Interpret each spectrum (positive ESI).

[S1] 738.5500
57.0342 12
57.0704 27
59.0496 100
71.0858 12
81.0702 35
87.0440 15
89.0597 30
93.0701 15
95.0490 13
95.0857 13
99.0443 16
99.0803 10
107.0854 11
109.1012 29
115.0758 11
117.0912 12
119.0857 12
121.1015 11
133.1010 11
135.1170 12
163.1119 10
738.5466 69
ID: Likely the lipid HexCer 34:1;O3 (C40H77NO9, [M+Na]+). This ion alone may not settle the call. RT 6.1 min.
Peaks: 738.5466 = precursor; 163.1119 = C11H15O+; 135.1170 = C10H15+; 133.1010 = C10H13+; 121.1015 = C9H13+; 119.0857 = C9H11+; 117.0912 = C6H13O2+; 115.0758 = C6H11O2+; 109.1012 = C8H13+; 107.0854 = C8H11+; 99.0803 = C6H11O+; 99.0443 = C5H7O2+; 95.0857 = C7H11+; 95.0490 = C6H7O+; 93.0701 = C7H9+; 87.0440 = C4H7O2+; 81.0702 = C6H9+; 71.0858 = C5H11+; 59.0496 = C3H7O+; 57.0704 = C4H9+; 57.0342 = C3H5O+

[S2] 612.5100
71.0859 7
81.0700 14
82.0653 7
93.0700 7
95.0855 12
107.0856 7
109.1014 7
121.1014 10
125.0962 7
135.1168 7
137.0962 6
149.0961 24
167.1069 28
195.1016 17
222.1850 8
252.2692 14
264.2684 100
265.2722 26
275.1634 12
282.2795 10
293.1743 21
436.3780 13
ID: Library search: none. Candidate ion formulas, none certain: C36H71NO4P+ 0.09. Small ions: 135.1168 C10H15+, 121.1014 C9H13+, 109.1014 C8H13+, 107.0856 C8H11+, 95.0855 C7H11+, 93.0700 C7H9+, 82.0653 C5H8N+, 81.0700 C6H9+, 71.0859 C5H11+. RT 6.2 min.

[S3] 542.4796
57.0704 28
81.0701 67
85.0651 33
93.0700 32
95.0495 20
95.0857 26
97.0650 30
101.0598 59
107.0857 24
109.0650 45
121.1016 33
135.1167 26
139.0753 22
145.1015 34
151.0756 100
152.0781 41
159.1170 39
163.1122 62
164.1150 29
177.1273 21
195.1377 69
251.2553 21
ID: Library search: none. Candidate ion formulas, none certain: C32H64NO5+ 0.68. The first would be C32H60O5 as [M+NH4]+. Assuming C32H64NO5+: assigned ions: 195.1377 C12H19O2+, 177.1273 C12H17O+, 163.1122 C11H15O+, 159.1170 C12H15+, 151.0756 C9H11O2+, 145.1015 C11H13+, 139.0753 C8H11O2+, 135.1167 C10H15+, 121.1016 C9H13+, 109.0650 C7H9O+, 107.0857 C8H11+, 101.0598 C5H9O2+, 97.0650 C6H9O+, 95.0857 C7H11+, 95.0495 C6H7O+, 93.0700 C7H9+, 85.0651 C5H9O+, 81.0701 C6H9+, 57.0704 C4H9+. RT 6.0 min.

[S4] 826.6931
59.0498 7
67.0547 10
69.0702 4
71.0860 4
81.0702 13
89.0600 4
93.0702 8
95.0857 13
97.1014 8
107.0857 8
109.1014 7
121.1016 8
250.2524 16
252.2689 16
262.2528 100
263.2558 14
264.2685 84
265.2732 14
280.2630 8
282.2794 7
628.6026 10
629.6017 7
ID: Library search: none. No formula scored well. Small ions: 121.1016 C9H13+, 109.1014 C8H13+, 107.0857 C8H11+, 97.1014 C7H13+, 95.0857 C7H11+, 93.0702 C7H9+, 81.0702 C6H9+, 67.0547 C5H7+, 59.0498 C3H7O+. RT 6.0 min.

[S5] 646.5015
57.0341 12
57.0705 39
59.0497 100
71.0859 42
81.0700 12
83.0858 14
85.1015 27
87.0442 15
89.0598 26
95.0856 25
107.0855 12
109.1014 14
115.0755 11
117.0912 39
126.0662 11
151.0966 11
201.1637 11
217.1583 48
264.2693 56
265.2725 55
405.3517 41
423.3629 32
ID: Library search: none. No formula scored well. Small ions: 109.1014 C8H13+, 107.0855 C8H11+, 95.0856 C7H11+, 89.0598 C4H9O2+, 87.0442 C4H7O2+, 85.1015 C6H13+, 83.0858 C6H11+, 81.0700 C6H9+, 71.0859 C5H11+, 59.0497 C3H7O+, 57.0705 C4H9+, 57.0341 C3H5O+. RT 5.9 min.

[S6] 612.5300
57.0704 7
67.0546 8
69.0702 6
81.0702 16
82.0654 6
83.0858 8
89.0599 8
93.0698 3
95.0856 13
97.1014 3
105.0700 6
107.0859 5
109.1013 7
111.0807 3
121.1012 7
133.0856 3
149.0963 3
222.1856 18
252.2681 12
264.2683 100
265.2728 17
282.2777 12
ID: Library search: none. No formula scored well. Small ions: 121.1012 C9H13+, 109.1013 C8H13+, 107.0859 C8H11+, 105.0700 C8H9+, 95.0856 C7H11+, 89.0599 C4H9O2+, 83.0858 C6H11+, 82.0654 C5H8N+, 81.0702 C6H9+, 69.0702 C5H9+, 67.0546 C5H7+, 57.0704 C4H9+. RT 6.1 min.

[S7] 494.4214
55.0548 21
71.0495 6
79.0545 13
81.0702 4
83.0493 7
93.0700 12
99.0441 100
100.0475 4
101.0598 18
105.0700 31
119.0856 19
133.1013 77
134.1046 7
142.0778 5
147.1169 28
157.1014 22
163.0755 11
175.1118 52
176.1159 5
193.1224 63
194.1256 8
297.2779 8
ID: C30H56NO4+; most likely C30H52O4 as [M+NH4]+. No structure assigned. RT 6.1 min.
Peaks: 297.2779 = C19H37O2+; 193.1224 = C12H17O2+; 175.1118 = C12H15O+; 163.0755 = C10H11O2+; 157.1014 = C12H13+; 147.1169 = C11H15+; 133.1013 = C10H13+; 119.0856 = C9H11+; 105.0700 = C8H9+; 101.0598 = C5H9O2+; 99.0441 = C5H7O2+; 93.0700 = C7H9+; 83.0493 = C5H7O+; 81.0702 = C6H9+; 79.0545 = C6H7+; 71.0495 = C4H7O+; 55.0548 = C4H7+

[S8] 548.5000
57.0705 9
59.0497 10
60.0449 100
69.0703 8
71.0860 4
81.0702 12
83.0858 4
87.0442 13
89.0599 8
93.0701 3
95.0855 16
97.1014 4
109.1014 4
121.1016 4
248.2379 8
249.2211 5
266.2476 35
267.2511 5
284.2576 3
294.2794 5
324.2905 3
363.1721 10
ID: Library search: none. Candidate ion formulas, none certain: C35H66NO3+ 0.77. The first would be C35H65NO3 as [M+H]+. Assuming C35H66NO3+: fragment formulas: 294.2794 C19H36NO+, 266.2476 C17H32NO+, 249.2211 C17H29O+, 248.2379 C17H30N+, 109.1014 C8H13+, 95.0855 C7H11+, 87.0442 C4H7O2+, 81.0702 C6H9+, 69.0703 C5H9+, 60.0449 C2H6NO+, 59.0497 C3H7O+, 57.0705 C4H9+. RT 6.0 min.

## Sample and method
Species: Homo sapiens
Acquired on: Q Exactive
Sample metadata: extract: ethanol-water (9:1); time: day 0; material: feces; method: C18 reverse phase, positive ESI, Q Exactive
